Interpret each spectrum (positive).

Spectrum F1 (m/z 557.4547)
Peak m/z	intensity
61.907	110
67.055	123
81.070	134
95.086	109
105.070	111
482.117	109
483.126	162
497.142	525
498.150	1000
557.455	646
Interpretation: Low-mass fragments fit 105.070 C8H9+, 95.086 C7H11+, 81.070 C6H9+, 67.055 C5H7+. Formula: undetermined. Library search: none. Observed at 177 s.

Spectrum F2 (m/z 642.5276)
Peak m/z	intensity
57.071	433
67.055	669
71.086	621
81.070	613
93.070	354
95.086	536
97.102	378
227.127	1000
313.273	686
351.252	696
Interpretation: Likely formula C37H68O7 ([M+NH4]+, ion C37H72NO7+). Observed at 215 s.
Peak formulas, by exact mass: m/z 57.071 C4H9+ | m/z 67.055 C5H7+ | m/z 71.086 C5H11+ | m/z 81.070 C6H9+ | m/z 93.070 C7H9+ | m/z 95.086 C7H11+ | m/z 97.102 C7H13+ | m/z 227.127 C12H19O4+ | m/z 313.273 C19H37O3+ | m/z 351.252 C21H35O4+

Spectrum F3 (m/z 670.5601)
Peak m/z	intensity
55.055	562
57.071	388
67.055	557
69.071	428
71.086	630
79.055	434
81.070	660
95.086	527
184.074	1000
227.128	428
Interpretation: Low-mass fragments fit 95.086 C7H11+, 81.070 C6H9+, 79.055 C6H7+, 71.086 C5H11+, 69.071 C5H9+, 67.055 C5H7+, 57.071 C4H9+, 55.055 C4H7+. Formula: undetermined. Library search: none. Observed at 216 s.

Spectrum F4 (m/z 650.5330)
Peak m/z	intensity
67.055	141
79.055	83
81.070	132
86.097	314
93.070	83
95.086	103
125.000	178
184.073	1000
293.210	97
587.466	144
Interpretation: Low-mass fragments fit 95.086 C7H11+, 93.070 C7H9+, 86.097 C5H12N+, 81.070 C6H9+, 79.055 C6H7+, 67.055 C5H7+. Formula: undetermined. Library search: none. Observed at 223 s.

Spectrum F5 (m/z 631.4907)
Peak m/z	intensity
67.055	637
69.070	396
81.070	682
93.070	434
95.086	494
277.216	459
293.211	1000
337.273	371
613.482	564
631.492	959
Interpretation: Tentative composition C39H67O6+. This ion alone may not settle the call. Observed at 223 s.
Peak formulas, by exact mass: m/z 67.055 C5H7+ | m/z 69.070 C5H9+ | m/z 81.070 C6H9+ | m/z 93.070 C7H9+ | m/z 95.086 C7H11+ | m/z 277.216 C18H29O2+ | m/z 293.211 C18H29O3+ | m/z 337.273 C21H37O3+ | m/z 613.482 C39H65O5+ | m/z 631.492 C39H67O6+ precursor

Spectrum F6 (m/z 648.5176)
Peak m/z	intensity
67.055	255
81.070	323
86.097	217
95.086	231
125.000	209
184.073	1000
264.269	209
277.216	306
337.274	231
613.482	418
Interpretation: Precursor loses H2O + NH3 to 613.482. Low-mass fragments fit 95.086 C7H11+, 86.097 C5H12N+, 81.070 C6H9+, 67.055 C5H7+. Formula: undetermined. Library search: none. Observed at 226 s.

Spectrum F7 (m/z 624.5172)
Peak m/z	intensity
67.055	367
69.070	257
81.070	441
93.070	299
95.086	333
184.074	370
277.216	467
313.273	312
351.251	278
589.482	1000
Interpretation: Precursor loses H2O + NH3 to 589.482. Low-mass fragments fit 95.086 C7H11+, 93.070 C7H9+, 81.070 C6H9+, 69.070 C5H9+, 67.055 C5H7+. Formula: undetermined. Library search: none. Observed at 230 s.

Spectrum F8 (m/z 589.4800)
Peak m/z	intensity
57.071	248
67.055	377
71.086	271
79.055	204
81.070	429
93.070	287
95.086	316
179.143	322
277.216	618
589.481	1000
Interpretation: Ranked ion formulas (unconfirmed): C37H65O5+ (score 0.81, explains 100%). Top candidate: [M+H]+ of C37H64O5. Assuming C37H65O5+: peaks explained: 277.216 C18H29O2+, 179.143 C12H19O+, 95.086 C7H11+, 93.070 C7H9+, 81.070 C6H9+, 79.055 C6H7+, 71.086 C5H11+, 67.055 C5H7+, 57.071 C4H9+. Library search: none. Observed at 231 s.

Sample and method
Organism: Golden Syrian hamster
Acquired on: Q Exactive Plus
Study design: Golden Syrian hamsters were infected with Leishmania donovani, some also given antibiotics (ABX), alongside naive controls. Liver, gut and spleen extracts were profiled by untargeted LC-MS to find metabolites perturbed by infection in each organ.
Health: uninfected
Treatment: antibiotics
Material: spleen
Method: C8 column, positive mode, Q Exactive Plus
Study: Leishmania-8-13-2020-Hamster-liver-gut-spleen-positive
